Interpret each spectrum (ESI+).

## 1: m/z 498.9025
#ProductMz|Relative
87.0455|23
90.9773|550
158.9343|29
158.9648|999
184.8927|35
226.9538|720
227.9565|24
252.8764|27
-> Reads as salt cluster ion (C7H3O10F6Na6+). Retention time: 12.3 min.

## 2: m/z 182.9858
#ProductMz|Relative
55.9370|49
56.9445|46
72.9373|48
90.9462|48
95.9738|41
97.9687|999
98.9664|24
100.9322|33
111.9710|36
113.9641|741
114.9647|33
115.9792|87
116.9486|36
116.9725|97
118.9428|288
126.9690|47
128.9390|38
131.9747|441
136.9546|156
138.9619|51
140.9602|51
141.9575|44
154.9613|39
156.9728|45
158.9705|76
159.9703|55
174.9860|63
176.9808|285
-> Reads as inorganic or metal-containing ion. Retention time: 12.5 min.

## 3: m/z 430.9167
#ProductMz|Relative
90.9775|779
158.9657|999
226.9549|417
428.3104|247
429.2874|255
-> Reads as inorganic or metal-containing ion. Retention time: 11.9 min.

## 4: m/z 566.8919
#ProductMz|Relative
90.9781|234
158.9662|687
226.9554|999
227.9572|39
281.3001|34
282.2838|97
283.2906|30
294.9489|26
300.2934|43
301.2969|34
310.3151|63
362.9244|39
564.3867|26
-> Reads as inorganic or metal-containing ion. Retention time: 11.7 min.

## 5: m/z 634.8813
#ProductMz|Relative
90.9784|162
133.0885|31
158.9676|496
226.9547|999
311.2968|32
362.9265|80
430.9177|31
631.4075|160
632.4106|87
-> Reads as inorganic or metal-containing ion. Retention time: 11.8 min.

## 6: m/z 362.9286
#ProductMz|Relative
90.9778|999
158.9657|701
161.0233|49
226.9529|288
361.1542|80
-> Reads as inorganic or metal-containing ion. Retention time: 12.1 min.

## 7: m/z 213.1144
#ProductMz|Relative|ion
132.0731|32|
172.0885|32|C10H10N3+
173.0956|126|C10H11N3+•
198.0943|40|
213.1152|999|precursor
-> C12H13N4+; most likely C12H12N4 as [M+H]+. No structure assigned. Retention time: 12.3 min.
Ranked candidates for C12H12N4 [M+H]+: 0.33 Cc1cc2ncccc2c2nc(N)n(C)c12 | 0.08 2,6,7-trimethyl-9H-imidazo[4,5-g]quinoxaline, CC1=NC2=Cc3nc(C)c(C)nc3CC2=N1 | 0.04 2,7,8-trimethyl-6H-imidazo[4,5-f]quinoxaline, Cc1nc2ccc3[nH]c(C)c(C)nc3c2n1 | 0.55 not listed

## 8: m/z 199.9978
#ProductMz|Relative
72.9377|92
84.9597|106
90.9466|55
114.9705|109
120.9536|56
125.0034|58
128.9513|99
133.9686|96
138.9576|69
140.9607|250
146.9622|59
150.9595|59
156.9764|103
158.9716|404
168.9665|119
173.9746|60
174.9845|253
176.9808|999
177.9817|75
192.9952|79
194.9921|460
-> Reads as inorganic or metal-containing ion. Retention time: 12.4 min.

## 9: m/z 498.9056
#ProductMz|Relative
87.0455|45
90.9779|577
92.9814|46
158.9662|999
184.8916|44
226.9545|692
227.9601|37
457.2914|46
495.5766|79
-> Reads as salt cluster ion (C7H3O10F6Na6+). Retention time: 11.8 min.

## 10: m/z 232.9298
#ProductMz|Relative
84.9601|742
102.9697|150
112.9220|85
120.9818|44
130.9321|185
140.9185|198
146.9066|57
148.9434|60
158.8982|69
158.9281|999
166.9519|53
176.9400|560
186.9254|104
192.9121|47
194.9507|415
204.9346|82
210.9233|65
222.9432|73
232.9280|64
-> Reads as inorganic or metal-containing ion. Retention time: 12.3 min.

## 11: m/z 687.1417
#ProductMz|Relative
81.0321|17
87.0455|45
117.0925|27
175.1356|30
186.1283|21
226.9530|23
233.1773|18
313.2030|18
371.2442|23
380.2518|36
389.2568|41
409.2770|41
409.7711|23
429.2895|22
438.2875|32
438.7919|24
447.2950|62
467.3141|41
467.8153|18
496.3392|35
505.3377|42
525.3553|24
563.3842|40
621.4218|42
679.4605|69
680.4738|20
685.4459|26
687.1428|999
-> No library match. No formula scored well. By mass alone: 117.0925 C6H13O2+, 87.0455 C4H7O2+. Retention time: 11.9 min.

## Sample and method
Source: Mus musculus
MS platform: maXis
Preparation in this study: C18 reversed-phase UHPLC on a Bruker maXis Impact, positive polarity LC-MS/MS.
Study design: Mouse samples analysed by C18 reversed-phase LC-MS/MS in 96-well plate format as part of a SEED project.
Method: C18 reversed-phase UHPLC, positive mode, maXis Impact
Data set: SEED - select analysis files
Repository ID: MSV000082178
